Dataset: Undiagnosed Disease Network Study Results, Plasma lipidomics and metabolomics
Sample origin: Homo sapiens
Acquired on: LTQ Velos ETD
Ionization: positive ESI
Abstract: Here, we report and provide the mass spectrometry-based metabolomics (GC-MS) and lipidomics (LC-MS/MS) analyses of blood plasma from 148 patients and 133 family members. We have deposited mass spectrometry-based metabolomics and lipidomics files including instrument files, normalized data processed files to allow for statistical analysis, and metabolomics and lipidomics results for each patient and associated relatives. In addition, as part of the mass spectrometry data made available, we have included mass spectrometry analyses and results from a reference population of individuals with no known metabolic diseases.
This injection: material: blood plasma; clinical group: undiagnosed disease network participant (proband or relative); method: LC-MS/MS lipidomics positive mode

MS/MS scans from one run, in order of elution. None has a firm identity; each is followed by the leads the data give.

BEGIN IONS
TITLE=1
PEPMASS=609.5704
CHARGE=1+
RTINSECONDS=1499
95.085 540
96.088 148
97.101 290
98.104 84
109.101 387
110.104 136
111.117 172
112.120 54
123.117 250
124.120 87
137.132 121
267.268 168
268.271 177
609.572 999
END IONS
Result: Best ion formula, uncertain: C39H75O4+. The selected precursor is its M+2 isotope peak.

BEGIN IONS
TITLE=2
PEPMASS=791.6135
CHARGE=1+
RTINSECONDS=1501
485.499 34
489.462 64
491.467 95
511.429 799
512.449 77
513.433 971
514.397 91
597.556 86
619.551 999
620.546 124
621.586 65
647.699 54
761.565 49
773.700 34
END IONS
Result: The ion is C49H84NaO6+. This scan alone may not settle the call.

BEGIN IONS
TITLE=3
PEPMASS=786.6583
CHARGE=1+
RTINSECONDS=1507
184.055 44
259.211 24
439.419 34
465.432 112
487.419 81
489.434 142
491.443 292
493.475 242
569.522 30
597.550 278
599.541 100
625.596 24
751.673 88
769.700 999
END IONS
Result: The ion is C49H88NO6+. This scan alone may not settle the call.

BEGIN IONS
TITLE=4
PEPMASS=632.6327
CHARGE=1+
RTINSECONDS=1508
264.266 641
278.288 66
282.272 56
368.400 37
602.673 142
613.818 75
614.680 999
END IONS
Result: The ion is C42H82NO2+. This scan alone may not settle the call. Some main peaks are unassigned, so the spectrum may be mixed.

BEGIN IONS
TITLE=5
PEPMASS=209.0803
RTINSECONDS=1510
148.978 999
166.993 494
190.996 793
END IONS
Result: Best ion formula, uncertain: C11H13O4+. Some main peaks are unassigned, so the spectrum may be mixed.

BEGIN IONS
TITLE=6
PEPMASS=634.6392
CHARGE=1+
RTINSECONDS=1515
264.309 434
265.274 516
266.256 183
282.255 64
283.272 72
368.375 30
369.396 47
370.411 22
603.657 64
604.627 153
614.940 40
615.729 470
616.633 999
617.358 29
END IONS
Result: The ion is C42H82NO2+. The selected precursor is its M+2 isotope peak.

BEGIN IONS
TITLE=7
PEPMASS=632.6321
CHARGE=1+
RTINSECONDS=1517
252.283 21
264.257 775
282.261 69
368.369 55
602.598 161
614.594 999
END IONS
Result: Best ion formula, uncertain: C42H82NO2+. This scan alone may not settle the call.

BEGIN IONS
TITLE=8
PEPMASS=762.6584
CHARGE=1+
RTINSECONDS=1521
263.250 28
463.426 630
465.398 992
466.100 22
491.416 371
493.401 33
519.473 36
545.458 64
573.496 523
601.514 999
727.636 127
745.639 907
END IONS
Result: The ion is C47H88NO6+.

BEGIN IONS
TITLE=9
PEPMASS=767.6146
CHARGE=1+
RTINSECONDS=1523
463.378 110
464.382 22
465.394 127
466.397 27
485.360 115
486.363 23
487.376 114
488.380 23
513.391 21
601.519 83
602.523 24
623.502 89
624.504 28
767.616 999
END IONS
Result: Best ion formula, uncertain: C47H84NaO6+.
Annotated peaks: m/z 463.378 C29H51O4+; m/z 465.394 C29H53O4+; m/z 601.519 C39H69O4+ loss of C8H15NaO2; m/z 623.502 C39H68NaO4+ loss of C8H16O2; m/z 767.616 C47H84NaO6+ (precursor)

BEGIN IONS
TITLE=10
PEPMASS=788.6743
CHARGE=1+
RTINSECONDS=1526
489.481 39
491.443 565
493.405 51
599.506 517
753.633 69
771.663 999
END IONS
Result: Best ion formula, uncertain: C49H90NO6+. This scan alone may not settle the call.

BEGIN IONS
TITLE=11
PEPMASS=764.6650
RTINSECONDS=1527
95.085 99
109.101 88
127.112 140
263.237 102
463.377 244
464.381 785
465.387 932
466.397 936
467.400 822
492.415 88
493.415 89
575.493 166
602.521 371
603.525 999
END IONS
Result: Best ion formula, uncertain: C47H88NO6+. The selected precursor is its M+2 isotope peak.

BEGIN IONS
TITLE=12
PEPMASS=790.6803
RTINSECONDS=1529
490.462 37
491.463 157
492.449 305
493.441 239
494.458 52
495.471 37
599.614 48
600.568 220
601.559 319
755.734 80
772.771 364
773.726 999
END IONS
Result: Best ion formula, uncertain: C49H90NO6+. The selected precursor is its M+2 isotope peak.

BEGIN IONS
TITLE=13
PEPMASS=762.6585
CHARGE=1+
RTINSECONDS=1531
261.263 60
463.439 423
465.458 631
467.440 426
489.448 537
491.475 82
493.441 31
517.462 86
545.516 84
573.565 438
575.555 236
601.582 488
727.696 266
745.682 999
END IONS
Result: Best ion formula, uncertain: C47H88NO6+. This scan alone may not settle the call.

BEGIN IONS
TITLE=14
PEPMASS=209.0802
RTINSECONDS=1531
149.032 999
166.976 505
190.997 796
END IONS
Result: Best ion formula, uncertain: C11H13O4+. Some main peaks are unassigned, so the spectrum may be mixed.

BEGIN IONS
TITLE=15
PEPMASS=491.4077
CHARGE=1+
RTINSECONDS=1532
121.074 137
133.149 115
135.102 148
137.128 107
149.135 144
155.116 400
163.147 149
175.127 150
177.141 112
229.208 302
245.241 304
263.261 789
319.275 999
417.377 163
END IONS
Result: The ion is C31H55O4+. This scan alone may not settle the call. Some main peaks are unassigned, so the spectrum may be mixed.

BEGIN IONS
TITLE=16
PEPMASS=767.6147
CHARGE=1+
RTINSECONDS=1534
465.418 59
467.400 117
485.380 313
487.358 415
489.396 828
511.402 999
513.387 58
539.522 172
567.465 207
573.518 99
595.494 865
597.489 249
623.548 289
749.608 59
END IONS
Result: The ion is C47H84NaO6+. This scan alone may not settle the call.

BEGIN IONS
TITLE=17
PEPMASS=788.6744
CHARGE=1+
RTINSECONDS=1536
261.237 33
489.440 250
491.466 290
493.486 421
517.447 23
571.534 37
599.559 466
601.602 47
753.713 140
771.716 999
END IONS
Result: The ion is C49H90NO6+. This scan alone may not settle the call.

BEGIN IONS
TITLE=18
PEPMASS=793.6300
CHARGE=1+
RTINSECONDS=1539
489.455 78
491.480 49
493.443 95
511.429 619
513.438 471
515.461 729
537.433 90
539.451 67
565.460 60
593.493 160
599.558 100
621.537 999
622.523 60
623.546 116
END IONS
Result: The ion is C49H86NaO6+. This scan alone may not settle the call.

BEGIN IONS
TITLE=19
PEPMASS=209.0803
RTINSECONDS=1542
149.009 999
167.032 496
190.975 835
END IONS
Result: Best ion formula, uncertain: C11H13O4+. Some main peaks are unassigned, so the spectrum may be mixed.

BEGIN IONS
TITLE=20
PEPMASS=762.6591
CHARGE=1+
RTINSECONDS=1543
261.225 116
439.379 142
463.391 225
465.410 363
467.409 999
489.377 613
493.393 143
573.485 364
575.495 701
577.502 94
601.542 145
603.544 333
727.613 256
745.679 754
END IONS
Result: Best ion formula, uncertain: C47H88NO6+.

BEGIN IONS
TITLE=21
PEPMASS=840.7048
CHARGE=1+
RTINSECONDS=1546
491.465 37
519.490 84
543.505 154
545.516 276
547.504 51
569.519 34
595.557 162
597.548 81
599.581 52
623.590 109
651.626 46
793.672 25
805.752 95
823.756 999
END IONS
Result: Best ion formula, uncertain: C53H94NO6+. This scan alone may not settle the call. Some main peaks are unassigned, so the spectrum may be mixed.

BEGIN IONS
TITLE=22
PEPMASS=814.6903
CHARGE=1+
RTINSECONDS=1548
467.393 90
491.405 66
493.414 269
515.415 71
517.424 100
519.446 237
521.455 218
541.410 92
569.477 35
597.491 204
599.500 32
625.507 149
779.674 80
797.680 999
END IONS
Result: The ion is C51H92NO6+.

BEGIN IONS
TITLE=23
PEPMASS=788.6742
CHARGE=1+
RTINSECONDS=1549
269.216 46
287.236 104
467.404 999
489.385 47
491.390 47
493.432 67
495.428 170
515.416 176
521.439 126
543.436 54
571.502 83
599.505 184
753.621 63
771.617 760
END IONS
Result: The ion is C49H90NO6+. Some main peaks are unassigned, so the spectrum may be mixed.

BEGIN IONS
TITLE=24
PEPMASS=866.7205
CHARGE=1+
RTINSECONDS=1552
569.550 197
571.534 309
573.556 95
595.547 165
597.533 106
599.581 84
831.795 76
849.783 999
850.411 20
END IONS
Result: Best ion formula, uncertain: C55H96NO6+. Some main peaks are unassigned, so the spectrum may be mixed.

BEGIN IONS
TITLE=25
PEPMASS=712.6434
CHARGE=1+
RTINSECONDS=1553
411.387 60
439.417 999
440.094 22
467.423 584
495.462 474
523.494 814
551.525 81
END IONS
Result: Best ion formula, uncertain: C43H86NO6+. This scan alone may not settle the call.

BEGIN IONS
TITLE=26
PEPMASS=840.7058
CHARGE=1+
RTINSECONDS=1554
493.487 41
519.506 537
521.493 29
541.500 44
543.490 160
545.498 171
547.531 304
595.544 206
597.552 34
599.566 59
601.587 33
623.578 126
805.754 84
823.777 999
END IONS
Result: Best ion formula, uncertain: C53H94NO6+. This scan alone may not settle the call. Some main peaks are unassigned, so the spectrum may be mixed.

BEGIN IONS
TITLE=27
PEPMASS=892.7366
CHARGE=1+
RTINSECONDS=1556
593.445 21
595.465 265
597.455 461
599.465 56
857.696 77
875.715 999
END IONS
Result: C57H98NO6+; most likely C57H94O6 as [M+NH4]+. No structure assigned. Class: Glycerolipids. This scan alone may not settle the call.
Annotated peaks: m/z 599.465 C38H63O5+; m/z 875.715 C57H95O6+ loss of NH3

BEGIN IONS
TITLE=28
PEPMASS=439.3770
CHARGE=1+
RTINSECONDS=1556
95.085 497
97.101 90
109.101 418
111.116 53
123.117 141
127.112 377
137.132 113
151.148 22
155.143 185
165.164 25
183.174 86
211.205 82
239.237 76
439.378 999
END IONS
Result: Best ion formula, uncertain: C27H51O4+. Class: Glycerolipids.
Annotated peaks: m/z 95.085 C7H11+; m/z 97.101 C7H13+; m/z 109.101 C8H13+; m/z 111.116 C8H15+; m/z 123.117 C9H15+; m/z 127.112 C8H15O+; m/z 137.132 C10H17+; m/z 151.148 C11H19+; m/z 155.143 C10H19O+; m/z 165.164 C12H21+; m/z 183.174 C12H23O+; m/z 211.205 C14H27O+; m/z 239.237 C16H31O+; m/z 439.378 C27H51O4+ (precursor)

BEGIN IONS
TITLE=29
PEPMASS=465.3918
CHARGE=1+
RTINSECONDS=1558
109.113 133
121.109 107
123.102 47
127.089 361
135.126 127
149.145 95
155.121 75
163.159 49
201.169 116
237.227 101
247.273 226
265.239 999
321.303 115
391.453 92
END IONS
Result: The ion is C29H53O4+. This scan alone may not settle the call.
